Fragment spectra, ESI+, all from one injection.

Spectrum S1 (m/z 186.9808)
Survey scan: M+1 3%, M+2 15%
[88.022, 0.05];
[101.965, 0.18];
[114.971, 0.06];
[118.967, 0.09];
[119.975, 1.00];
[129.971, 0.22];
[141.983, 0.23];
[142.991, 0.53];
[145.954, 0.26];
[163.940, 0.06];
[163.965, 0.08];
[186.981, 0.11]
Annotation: Likely inorganic or metal-containing ion. tR 321 s. CE 30.

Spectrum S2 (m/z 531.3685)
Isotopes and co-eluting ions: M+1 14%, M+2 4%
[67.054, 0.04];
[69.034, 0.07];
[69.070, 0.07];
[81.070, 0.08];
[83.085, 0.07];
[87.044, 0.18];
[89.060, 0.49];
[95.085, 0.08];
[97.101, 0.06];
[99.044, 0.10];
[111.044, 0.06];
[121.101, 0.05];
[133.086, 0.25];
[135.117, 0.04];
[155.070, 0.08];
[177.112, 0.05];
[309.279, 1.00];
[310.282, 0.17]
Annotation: Fragments with one fitting formula: 155.070 C8H11O3+, 133.086 C6H13O3+, 111.044 C6H7O2+, 99.044 C5H7O2+, 97.101 C7H13+, 95.085 C7H11+, 89.060 C4H9O2+, 87.044 C4H7O2+, 83.085 C6H11+, 81.070 C6H9+, 69.070 C5H9+, 69.034 C4H5O+. Commonly read as 133.086 (polyethylene glycol unit), 89.060 (polyethylene glycol unit), though other structures fit. No confident formula. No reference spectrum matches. tR 328 s. CE 30.

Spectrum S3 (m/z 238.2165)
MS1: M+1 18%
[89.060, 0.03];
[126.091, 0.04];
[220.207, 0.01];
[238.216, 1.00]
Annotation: Ion formula C15H28NO+; adduct and structure open. tR 317 s. CE 30.

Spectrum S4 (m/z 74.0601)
[46.065, 0.06] (C2H8N+);
[56.049, 0.06] (C3H6N+);
[57.033, 0.02] (C3H5O+);
[57.070, 0.01];
[74.060, 1.00] (C3H8NO+ (precursor))
Annotation: Ion C3H8NO+, likely [M+H]+ of C3H7NO; structure open. The spectrum may be mixed. tR 318 s. CE 30.
Chance of each structure for C3H7NO [M+H]+: Aminoacetone, CC(=O)CN (23%) | Propanamide, CCC(N)=O (9%) | 2-aminoprop-2-en-1-ol, C=C(N)CO (3%) | other (65%)

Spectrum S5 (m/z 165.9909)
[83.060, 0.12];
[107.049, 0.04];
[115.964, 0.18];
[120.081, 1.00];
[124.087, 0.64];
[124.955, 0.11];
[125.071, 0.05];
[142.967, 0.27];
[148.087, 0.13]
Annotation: No confident formula. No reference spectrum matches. tR 324 s. CE 30.

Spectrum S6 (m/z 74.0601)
[43.018, 0.01] (C2H3O+);
[46.065, 0.07] (C2H8N+);
[56.049, 0.05] (C3H6N+);
[57.033, 0.02] (C3H5O+);
[74.060, 1.00] (C3H8NO+ (precursor))
Annotation: Ion C3H8NO+, likely [M+H]+ of C3H7NO; structure open. The spectrum may be mixed. tR 328 s. CE 30.
Chance of each structure for C3H7NO [M+H]+: Aminoacetone, CC(=O)CN (23%) | Propanamide, CCC(N)=O (9%) | 2-aminoprop-2-en-1-ol, C=C(N)CO (3%) | other (65%)

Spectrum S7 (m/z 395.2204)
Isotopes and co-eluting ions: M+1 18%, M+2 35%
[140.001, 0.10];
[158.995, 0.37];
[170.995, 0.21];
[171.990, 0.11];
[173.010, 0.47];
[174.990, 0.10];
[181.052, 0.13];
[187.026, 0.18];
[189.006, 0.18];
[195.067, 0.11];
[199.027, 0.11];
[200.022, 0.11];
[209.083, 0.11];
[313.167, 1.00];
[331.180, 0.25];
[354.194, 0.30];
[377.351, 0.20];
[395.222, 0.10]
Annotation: No confident formula. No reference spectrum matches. tR 324 s. CE 30.

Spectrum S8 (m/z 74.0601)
[46.065, 0.07] (C2H8N+);
[56.049, 0.04] (C3H6N+);
[57.033, 0.02] (C3H5O+);
[57.070, 0.01];
[59.043, 0.01];
[74.060, 1.00] (C3H8NO+ (precursor))
Annotation: Ion C3H8NO+, likely [M+H]+ of C3H7NO; structure open. The spectrum may be mixed. tR 323 s. CE 30.
Chance of each structure for C3H7NO [M+H]+: Dimethylformamide, CN(C)C=O (22%) | Aminoacetone, CC(=O)CN (8%) | N-Methylacetamide, CNC(C)=O (8%) | Propanamide, CCC(N)=O (4%) | 3-Aminopropanal, NCCC=O (3%) | other (55%)

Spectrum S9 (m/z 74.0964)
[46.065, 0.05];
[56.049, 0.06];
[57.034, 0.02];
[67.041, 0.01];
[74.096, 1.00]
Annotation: Ion formula C4H12N+; adduct and structure open. May be an in-source fragment. The spectrum may be mixed. tR 317 s. CE 30.

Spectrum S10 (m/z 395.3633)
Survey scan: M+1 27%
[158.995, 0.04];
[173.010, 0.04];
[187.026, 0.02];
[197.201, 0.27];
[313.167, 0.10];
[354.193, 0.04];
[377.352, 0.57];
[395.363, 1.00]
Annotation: Neutral losses: H2O to 377.352. Formula candidates: C24H47N2O2+ 0.93. Assuming C24H47N2O2+: assigned ions: 377.352 C24H45N2O+, 197.201 C12H25N2+. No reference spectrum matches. tR 325 s. CE 30.

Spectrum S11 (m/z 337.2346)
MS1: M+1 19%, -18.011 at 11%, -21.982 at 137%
[55.054, 0.03] (C4H7+);
[57.033, 0.04] (C3H5O+);
[65.892, 0.02];
[67.054, 0.09] (C5H7+);
[69.070, 0.05] (C5H9+);
[81.070, 0.13] (C6H9+);
[82.078, 0.02];
[83.085, 0.05] (C6H11+);
[95.086, 0.12] (C7H11+);
[97.101, 0.02] (C7H13+);
[109.101, 0.06] (C8H13+);
[111.080, 0.02] (C7H11O+);
[123.116, 0.03];
[226.941, 0.02];
[263.238, 0.03];
[296.257, 0.03];
[337.234, 1.00] (C18H34NaO4+ (precursor))
Annotation: Best ion formula, uncertain: C18H34NaO4+. tR 316 s. CE 30.

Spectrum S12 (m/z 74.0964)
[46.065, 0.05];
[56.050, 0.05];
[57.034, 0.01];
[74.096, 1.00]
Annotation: Ion formula C4H12N+; adduct and structure open. The spectrum may be mixed. tR 322 s. CE 30.

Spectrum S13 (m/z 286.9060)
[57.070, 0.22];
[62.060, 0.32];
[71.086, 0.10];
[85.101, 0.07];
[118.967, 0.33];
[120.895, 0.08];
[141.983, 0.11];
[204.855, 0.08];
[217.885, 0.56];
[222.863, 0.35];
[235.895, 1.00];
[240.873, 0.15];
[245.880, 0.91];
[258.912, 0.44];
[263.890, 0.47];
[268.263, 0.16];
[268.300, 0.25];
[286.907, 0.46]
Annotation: Likely inorganic or metal-containing ion. The spectrum may be mixed. tR 316 s. CE 30.

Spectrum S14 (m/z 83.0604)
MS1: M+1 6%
[42.034, 1.00] (C2H4N+)
Annotation: Ion formula C4H7N2+; adduct and structure open. tR 326 s. CE 30.

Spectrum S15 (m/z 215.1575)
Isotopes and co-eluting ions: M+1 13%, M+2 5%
[74.096, 1.00] (C4H12N+);
[83.085, 0.09] (C6H11+);
[116.053, 0.29] (C5H10NS+);
[215.157, 0.16] (C11H23N2S+ (precursor))
Annotation: [M+H]+ of C11H22N2S, probably 3-cyclohexyl-1,1-diethylthiourea, CCN(CC)C(=S)NC1CCCCC1. Class: Thioureas. tR 314 s. CE 30.
Chance of each structure for C11H22N2S [M+H]+: 3-cyclohexyl-1,1-diethylthiourea, CCN(CC)C(=S)NC1CCCCC1 (77%) | other (23%)

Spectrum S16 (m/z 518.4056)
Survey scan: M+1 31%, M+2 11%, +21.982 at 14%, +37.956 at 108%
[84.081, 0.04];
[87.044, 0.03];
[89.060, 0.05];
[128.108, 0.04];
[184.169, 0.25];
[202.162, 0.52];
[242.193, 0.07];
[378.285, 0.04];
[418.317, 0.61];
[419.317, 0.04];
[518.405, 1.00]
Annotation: Fragments with one fitting formula: 89.060 C4H9O2+, 87.044 C4H7O2+, 84.081 C5H10N+. No confident formula. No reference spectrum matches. tR 327 s. CE 30.

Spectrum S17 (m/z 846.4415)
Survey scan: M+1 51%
[119.085, 1.00] (C9H11+);
[129.054, 0.05] (C6H9O3+);
[135.080, 0.28] (C9H11O+);
[147.065, 0.04] (C6H11O4+);
[281.139, 0.05] (C15H21O5+);
[282.279, 0.07] (C18H36NO+);
[415.210, 0.07] (C24H31O6+);
[666.639, 0.11]
Annotation: Best ion formula, uncertain: C48H64NO12+. This ion alone may not settle the call. tR 314 s. CE 30.

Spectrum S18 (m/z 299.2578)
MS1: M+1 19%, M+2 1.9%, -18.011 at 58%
[57.070, 0.89] (C4H9+);
[67.054, 0.34] (C5H7+);
[69.070, 0.59] (C5H9+);
[71.086, 1.00] (C5H11+);
[81.070, 0.94] (C6H9+);
[83.085, 0.76] (C6H11+);
[85.101, 0.45] (C6H13+);
[95.085, 0.99] (C7H11+);
[97.101, 0.76] (C7H13+);
[109.101, 0.60] (C8H13+);
[111.117, 0.44] (C8H15+);
[123.117, 0.45] (C9H15+);
[137.132, 0.30] (C10H17+);
[141.127, 0.78] (C9H17O+);
[155.143, 0.67] (C10H19O+);
[245.225, 0.39];
[253.252, 0.30] (C17H33O+);
[299.258, 0.65] (C18H35O3+ (precursor))
Annotation: Ion C18H35O3+, likely [M+H]+ of C18H34O3; structure open. Class: Fatty Acyls. tR 330 s. CE 30.
Chance of each structure for C18H34O3 [M+H]+: 9-Oxooctadecanoic acid, CCCCCCCCCC(=O)CCCCCCCC(=O)O (30%) | 10-Oxooctadecanoic acid, CCCCCCCCC(=O)CCCCCCCCC(=O)O (5%) | FA 18:1+1O, CCCCCCCCC1OC1CCCCCCCC(=O)O (4%) | other (61%)

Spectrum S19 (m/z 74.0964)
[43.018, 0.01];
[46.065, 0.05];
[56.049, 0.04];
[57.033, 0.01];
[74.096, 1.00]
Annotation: Ion formula C4H12N+; adduct and structure open. May be an in-source fragment. The spectrum may be mixed. tR 327 s. CE 30.

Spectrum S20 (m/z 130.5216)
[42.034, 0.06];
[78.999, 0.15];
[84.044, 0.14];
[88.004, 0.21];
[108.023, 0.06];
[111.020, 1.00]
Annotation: No confident formula. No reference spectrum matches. The spectrum may be mixed. tR 325 s. CE 30.

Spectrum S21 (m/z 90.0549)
[44.049, 1.00] (C2H6N+);
[90.055, 0.48] (C3H8NO2+ (precursor))
Annotation: Ion formula C3H8NO2+; adduct and structure open. A better scan would help confirm this. The spectrum may be mixed. tR 326 s. CE 30.
Chance of each structure for C3H7NO2 [M+H]+: Alanine, CC(N)C(=O)O (25%) | Sarcosine, CNCC(=O)O (3%) | other (72%)

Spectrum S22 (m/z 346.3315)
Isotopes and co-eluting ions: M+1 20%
[56.049, 0.02] (C3H6N+);
[57.070, 0.01] (C4H9+);
[58.065, 0.02] (C3H8N+);
[71.085, 0.01] (C5H11+);
[74.060, 0.04] (C3H8NO+);
[86.060, 0.01] (C4H8NO+);
[88.076, 0.01] (C4H10NO+);
[118.086, 0.02] (C5H12NO2+);
[122.081, 0.07] (C4H12NO3+);
[298.310, 0.19] (C19H40NO+);
[328.321, 0.03] (C20H42NO2+);
[346.331, 1.00] (C20H44NO3+ (precursor))
Annotation: Tentatively N,N-bis(2-hydroxyethyl)hexadecan-1-amine oxide, CCCCCCCCCCCCCCCC[N+]([O-])(CCO)CCO or a related isomer (C20H43NO3, [M+H]+). Class: Organonitrogen compounds. tR 316 s. CE 30.
Chance of each structure for C20H43NO3 [M+H]+: N,N-bis(2-hydroxyethyl)hexadecan-1-amine oxide, CCCCCCCCCCCCCCCC[N+]([O-])(CCO)CCO (61%) | other (39%)

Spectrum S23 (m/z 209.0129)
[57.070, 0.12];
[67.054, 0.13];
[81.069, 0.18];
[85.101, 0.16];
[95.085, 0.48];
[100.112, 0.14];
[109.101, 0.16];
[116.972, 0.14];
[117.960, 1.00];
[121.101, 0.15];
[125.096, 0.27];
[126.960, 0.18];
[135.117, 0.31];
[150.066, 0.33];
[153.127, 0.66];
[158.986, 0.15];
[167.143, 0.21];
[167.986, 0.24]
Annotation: Fragments with one fitting formula: 67.054 C5H7+, 57.070 C4H9+. No confident formula. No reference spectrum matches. tR 319 s. CE 30.

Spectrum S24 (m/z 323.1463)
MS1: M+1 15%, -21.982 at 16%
[81.070, 0.01] (C6H9+);
[95.085, 0.01] (C7H11+);
[99.044, 0.01] (C5H7O2+);
[109.102, 0.01] (C8H13+);
[111.080, 0.01] (C7H11O+);
[113.096, 0.01] (C7H13O+);
[123.117, 0.01] (C9H15+);
[151.112, 0.01] (C10H15O+);
[169.122, 0.01] (C10H17O2+);
[215.127, 0.01] (C11H19O4+);
[251.125, 0.11] (C12H20NaO4+);
[323.146, 1.00] (C15H24NaO6+ (precursor))
Annotation: Best ion formula, uncertain: C15H24NaO6+. tR 315 s. CE 30.

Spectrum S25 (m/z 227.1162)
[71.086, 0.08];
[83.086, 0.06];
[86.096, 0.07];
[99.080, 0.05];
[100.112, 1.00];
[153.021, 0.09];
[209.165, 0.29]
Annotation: Fragments with one fitting formula: 100.112 C6H14N+, 99.080 C6H11O+, 86.096 C5H12N+, 83.086 C6H11+, 71.086 C5H11+. No confident formula. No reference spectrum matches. The spectrum may be mixed. tR 316 s. CE 30.

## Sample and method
Source: Lacticaseibacillus casei
Mass spectrometer: Thermo Orbitrap Exploris 120
Method: positive ion mode, reversed phase
Genotype: evolved strain
Medium: MRS
Material: bacterial cells
Treatment: hydrogen peroxide oxidative stress
Time: 2 hours
Dose: 1.5 mM
Dataset: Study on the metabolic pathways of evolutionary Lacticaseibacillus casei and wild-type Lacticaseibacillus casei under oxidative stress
